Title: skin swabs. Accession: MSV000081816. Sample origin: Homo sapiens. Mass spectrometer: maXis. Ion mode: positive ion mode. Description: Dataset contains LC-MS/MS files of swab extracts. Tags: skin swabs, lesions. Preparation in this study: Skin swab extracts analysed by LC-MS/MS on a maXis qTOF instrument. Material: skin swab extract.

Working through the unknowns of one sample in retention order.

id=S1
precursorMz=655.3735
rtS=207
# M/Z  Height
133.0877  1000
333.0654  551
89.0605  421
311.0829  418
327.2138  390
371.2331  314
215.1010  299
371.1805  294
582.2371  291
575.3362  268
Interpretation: Low-mass fragments fit 89.0605 C4H9O2+. Possible markers: 89.0605 (polyethylene glycol unit). No formula scored well. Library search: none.

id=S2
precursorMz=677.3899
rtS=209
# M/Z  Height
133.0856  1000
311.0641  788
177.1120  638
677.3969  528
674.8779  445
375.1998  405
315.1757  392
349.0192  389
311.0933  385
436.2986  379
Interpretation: Formula candidates: C37H57O11+ (77% of fragment height). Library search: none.

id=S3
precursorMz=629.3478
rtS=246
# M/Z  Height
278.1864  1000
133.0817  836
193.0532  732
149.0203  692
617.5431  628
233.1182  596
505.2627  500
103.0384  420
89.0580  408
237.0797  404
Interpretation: Low-mass fragments fit 103.0384 C4H7O3+, 89.0580 C4H9O2+. Possible markers: 89.0580 (polyethylene glycol unit). No formula scored well. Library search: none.

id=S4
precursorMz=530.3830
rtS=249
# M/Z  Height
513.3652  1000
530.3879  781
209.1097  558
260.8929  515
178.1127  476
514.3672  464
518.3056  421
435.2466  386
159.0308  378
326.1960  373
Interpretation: Tentative composition C32H52NO5+. Some main peaks are unassigned, so the spectrum may be mixed.

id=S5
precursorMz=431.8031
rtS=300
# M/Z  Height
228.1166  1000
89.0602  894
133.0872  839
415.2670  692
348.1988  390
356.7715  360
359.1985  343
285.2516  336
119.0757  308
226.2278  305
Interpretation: Mass differences fit C2H5NO2 to 356.7715. Low-mass fragments fit 89.0602 C4H9O2+. Possible markers: 89.0602 (polyethylene glycol unit). No formula scored well. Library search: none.

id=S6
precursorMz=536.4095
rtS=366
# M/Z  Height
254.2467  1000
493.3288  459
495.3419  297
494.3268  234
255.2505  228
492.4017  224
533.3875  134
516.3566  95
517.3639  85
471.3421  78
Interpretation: No formula scored well. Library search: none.

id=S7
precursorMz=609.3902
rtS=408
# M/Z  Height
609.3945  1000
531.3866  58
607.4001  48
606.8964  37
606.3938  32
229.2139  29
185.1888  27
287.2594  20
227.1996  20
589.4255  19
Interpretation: No formula scored well. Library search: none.

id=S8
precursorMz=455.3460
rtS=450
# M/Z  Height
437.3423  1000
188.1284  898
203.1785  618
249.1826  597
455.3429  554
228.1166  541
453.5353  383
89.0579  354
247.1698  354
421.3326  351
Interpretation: Low-mass fragments fit 89.0579 C4H9O2+. Possible markers: 89.0579 (polyethylene glycol unit). No formula scored well. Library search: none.

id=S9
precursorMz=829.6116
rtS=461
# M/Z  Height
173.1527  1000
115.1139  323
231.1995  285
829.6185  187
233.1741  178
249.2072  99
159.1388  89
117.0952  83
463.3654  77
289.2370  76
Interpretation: No formula scored well. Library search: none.

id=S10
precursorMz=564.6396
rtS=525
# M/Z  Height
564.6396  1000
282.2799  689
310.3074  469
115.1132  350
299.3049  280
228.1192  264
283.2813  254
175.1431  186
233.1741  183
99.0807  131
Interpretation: Low-mass fragments fit 115.1132 C7H15O+. No formula scored well. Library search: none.
